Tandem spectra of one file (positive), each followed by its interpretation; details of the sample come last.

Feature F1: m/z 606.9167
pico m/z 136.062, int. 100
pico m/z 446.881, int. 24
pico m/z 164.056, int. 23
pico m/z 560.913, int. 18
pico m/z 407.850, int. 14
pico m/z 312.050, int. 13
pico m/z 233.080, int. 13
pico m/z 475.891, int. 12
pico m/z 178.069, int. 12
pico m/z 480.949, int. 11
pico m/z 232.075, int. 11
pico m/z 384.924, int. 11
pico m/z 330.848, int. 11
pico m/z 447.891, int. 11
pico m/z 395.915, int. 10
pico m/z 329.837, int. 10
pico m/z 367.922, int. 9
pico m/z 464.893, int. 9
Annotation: Losses from the precursor: CH2O2 to 560.913. RT = 1.5 min

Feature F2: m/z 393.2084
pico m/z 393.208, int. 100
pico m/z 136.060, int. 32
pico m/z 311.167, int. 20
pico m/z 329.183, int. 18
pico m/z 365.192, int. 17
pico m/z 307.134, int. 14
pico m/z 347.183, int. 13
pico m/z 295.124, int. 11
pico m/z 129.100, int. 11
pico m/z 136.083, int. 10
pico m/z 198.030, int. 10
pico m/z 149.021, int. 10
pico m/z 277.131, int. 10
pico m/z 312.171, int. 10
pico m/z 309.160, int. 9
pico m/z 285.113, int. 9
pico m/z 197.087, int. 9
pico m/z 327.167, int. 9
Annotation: Tentative composition C16H34NaO9+. Another ion of the same compound would help confirm this. RT = 3.0 min

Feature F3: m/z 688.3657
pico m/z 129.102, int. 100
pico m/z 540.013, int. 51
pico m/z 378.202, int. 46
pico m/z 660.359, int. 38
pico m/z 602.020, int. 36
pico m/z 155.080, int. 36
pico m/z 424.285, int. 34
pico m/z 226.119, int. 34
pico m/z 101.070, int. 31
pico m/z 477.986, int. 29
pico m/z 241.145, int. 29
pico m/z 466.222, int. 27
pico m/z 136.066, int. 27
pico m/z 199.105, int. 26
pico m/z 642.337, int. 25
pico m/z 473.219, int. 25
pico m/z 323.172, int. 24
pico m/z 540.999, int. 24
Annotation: Small ions: 101.070 C4H9N2O+. RT = 4.2 min

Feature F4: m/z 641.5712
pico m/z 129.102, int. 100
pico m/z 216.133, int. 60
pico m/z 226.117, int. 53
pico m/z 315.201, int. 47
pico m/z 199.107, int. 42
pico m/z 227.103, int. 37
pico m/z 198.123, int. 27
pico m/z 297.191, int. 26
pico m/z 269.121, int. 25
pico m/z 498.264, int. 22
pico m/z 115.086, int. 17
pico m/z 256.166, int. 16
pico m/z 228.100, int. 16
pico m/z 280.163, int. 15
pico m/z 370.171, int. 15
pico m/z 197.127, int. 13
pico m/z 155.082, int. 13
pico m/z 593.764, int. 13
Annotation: Small ions: 115.086 C5H11N2O+. RT = 3.6 min

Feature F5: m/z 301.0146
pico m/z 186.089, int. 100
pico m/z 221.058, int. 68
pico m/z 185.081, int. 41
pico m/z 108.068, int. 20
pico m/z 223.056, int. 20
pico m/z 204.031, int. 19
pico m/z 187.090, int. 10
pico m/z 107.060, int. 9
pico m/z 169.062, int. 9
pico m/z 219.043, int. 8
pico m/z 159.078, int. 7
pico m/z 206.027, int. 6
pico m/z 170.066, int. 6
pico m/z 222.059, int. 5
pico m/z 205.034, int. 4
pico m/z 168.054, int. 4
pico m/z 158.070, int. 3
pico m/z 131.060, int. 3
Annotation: Losses from the precursor: SO3 to 221.058. Ranked ion formulas (unconfirmed): C10H10ClN4O3S+, score 0.17. RT = 0.6 min

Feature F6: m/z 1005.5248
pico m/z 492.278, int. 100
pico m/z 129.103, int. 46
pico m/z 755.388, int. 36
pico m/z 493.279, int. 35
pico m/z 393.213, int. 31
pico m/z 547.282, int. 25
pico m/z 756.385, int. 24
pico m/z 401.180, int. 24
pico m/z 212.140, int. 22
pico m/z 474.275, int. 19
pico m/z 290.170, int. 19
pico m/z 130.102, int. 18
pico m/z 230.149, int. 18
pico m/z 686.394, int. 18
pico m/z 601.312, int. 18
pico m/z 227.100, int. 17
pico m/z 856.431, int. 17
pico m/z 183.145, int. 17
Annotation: No annotation. RT = 4.2 min

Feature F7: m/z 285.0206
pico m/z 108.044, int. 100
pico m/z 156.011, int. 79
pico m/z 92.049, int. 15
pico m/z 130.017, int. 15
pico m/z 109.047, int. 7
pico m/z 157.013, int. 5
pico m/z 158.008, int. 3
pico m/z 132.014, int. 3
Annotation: [M+H]+ of C10H9ClN4O2S, probably Sulfachloropyridazine, Nc1ccc(S(=O)(=O)Nc2ccc(Cl)nn2)cc1. Likely class: Benzene and substituted derivatives. Estimated probability 0.78. RT = 3.6 min.
Structure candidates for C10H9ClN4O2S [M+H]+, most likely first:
Sulfachloropyridazine, Nc1ccc(S(=O)(=O)Nc2ccc(Cl)nn2)cc1, p=78%
Sulfaclozine, Nc1ccc(S(=O)(=O)Nc2cncc(Cl)n2)cc1, p=4%
other, p=18%
Peak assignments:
92.049 C6H6N+
108.044 C6H6NO+
130.017 C4H5ClN3+
156.011 C6H6NO2S+

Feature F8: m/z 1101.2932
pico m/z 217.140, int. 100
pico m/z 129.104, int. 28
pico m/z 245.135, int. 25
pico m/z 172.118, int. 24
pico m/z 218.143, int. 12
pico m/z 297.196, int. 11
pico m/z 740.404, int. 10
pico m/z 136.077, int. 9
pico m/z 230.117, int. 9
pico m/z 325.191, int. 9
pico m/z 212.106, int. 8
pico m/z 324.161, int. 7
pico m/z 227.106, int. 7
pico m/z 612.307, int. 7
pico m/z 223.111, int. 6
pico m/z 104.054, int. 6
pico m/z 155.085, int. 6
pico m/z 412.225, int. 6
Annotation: Small ions: 172.118 C6H14N5O+, 155.085 C12H11+. RT = 5.2 min

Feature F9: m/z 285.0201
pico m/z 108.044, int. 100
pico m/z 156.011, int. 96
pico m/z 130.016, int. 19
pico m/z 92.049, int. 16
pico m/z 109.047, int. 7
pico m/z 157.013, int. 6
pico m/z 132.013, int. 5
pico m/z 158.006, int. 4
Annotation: [M+H]+ of C10H9ClN4O2S, probably Sulfachloropyridazine, Nc1ccc(S(=O)(=O)Nc2ccc(Cl)nn2)cc1. Likely class: Benzene and substituted derivatives. Estimated probability 0.78. RT = 3.4 min.
Structure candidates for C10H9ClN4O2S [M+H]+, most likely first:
Sulfachloropyridazine, Nc1ccc(S(=O)(=O)Nc2ccc(Cl)nn2)cc1, p=78%
Sulfaclozine, Nc1ccc(S(=O)(=O)Nc2cncc(Cl)n2)cc1, p=4%
other, p=18%
Peak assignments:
92.049 C6H6N+
108.044 C6H6NO+
130.016 C4H5ClN3+
156.011 C6H6NO2S+

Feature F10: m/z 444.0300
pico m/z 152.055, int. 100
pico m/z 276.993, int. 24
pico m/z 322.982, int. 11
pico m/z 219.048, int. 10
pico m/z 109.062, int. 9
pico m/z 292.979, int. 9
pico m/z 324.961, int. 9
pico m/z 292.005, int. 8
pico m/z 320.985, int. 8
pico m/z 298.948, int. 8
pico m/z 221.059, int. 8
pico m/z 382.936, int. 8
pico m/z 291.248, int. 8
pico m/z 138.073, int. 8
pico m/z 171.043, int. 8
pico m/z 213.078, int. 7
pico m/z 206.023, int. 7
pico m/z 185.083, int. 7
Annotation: Tentative composition C10H16N5O11P2+. Estimated probability 0.84. RT = 0.7 min.
Structure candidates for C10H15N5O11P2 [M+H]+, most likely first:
Guanosine diphosphate, Nc1nc(=O)c2ncn(C3OC(COP(=O)(O)OP(=O)(O)O)C(O)C3O)c2[nH]1, p=38%
Nc1nc2c(ncn2C2OC(CO)C(OP(=O)(O)OP(=O)(O)O)C2O)c(=O)[nH]1, p=5%
Nc1nc2c(ncn2C2OC(CO)C(OP(=O)(O)O)C2OP(=O)(O)O)c(=O)[nH]1, p=3%
other, p=54%
Peak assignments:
322.982 C8H9N2O8P2+

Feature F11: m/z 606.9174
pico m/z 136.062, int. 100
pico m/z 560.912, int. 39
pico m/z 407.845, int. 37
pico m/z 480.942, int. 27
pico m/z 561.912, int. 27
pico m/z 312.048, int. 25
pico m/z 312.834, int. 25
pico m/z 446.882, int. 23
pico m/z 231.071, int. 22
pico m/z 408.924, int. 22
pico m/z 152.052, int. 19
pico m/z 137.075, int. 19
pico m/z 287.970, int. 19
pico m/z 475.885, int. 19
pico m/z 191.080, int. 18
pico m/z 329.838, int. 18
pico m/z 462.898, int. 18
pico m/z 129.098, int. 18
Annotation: Losses from the precursor: CH2O2 to 560.912. RT = 2.6 min

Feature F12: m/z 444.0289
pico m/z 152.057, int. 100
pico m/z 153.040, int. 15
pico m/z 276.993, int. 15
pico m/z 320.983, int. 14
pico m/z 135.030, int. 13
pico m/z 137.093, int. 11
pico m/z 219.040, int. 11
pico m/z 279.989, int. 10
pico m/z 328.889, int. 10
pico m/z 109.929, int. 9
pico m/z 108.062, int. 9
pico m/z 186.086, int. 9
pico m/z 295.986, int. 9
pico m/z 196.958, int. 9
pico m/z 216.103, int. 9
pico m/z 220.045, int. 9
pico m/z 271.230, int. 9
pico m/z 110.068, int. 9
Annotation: Tentative composition C10H16N5O11P2+. Estimated probability 0.84. RT = 0.8 min.
Structure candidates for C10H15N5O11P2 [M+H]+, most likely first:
Guanosine diphosphate, Nc1nc(=O)c2ncn(C3OC(COP(=O)(O)OP(=O)(O)O)C(O)C3O)c2[nH]1, p=38%
Nc1nc2c(ncn2C2OC(CO)C(OP(=O)(O)OP(=O)(O)O)C2O)c(=O)[nH]1, p=5%
Nc1nc2c(ncn2C2OC(CO)C(OP(=O)(O)O)C2OP(=O)(O)O)c(=O)[nH]1, p=3%
other, p=54%
Peak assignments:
135.030 C5H3N4O+
186.086 C7H12N3O3+
196.958 C2H2N2O7P+

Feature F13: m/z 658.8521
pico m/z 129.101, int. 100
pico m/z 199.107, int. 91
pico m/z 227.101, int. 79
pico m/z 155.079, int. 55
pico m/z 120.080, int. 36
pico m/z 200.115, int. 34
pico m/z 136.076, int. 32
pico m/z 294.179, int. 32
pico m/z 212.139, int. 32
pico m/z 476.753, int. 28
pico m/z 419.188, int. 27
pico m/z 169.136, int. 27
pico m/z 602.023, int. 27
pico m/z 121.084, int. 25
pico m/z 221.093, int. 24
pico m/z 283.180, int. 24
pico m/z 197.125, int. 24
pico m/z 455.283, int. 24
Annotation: Small ions: 121.084 C5H13O3+. RT = 4.8 min

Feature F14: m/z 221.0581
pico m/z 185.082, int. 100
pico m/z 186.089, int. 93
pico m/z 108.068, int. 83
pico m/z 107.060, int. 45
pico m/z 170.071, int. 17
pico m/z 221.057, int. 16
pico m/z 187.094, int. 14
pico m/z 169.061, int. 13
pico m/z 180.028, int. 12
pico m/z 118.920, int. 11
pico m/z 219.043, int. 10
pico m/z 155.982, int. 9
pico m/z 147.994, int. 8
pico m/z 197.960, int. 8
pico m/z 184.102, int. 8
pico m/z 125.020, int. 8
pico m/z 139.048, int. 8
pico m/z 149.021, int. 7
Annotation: Ion C10H10ClN4+, likely [M+H]+ of C10H9ClN4; structure open. Estimated probability 0.76. RT = 0.5 min.
Structure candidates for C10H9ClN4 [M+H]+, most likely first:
4-N-(6-chloropyridazin-3-yl)benzene-1,4-diamine, Nc1ccc(Nc2ccc(Cl)nn2)cc1, p=22%
other, p=78%
Peak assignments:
107.060 C6H7N2+
170.071 C10H8N3+ (H2ClN lost)
185.082 C10H9N4+ (HCl lost)
221.057 C10H10ClN4+ precursor

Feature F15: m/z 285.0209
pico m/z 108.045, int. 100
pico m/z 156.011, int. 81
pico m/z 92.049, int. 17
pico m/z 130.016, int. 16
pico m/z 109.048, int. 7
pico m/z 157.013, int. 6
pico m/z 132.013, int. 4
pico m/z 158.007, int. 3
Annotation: [M+H]+ of C10H9ClN4O2S, probably Sulfachloropyridazine, Nc1ccc(S(=O)(=O)Nc2ccc(Cl)nn2)cc1. Likely class: Benzene and substituted derivatives. Estimated probability 0.78. RT = 3.6 min.
Structure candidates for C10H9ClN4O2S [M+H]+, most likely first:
Sulfachloropyridazine, Nc1ccc(S(=O)(=O)Nc2ccc(Cl)nn2)cc1, p=78%
Sulfaclozine, Nc1ccc(S(=O)(=O)Nc2cncc(Cl)n2)cc1, p=4%
other, p=18%
Peak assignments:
92.049 C6H6N+
108.045 C6H6NO+
130.016 C4H5ClN3+
156.011 C6H6NO2S+

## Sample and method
Sample origin: Homo sapiens
Acquired on: maXis
Preparation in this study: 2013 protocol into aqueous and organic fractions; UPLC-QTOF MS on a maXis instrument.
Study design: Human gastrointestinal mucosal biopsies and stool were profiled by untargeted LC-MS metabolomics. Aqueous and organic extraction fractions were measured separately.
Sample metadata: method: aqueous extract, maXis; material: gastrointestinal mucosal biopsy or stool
Project: Human dataset
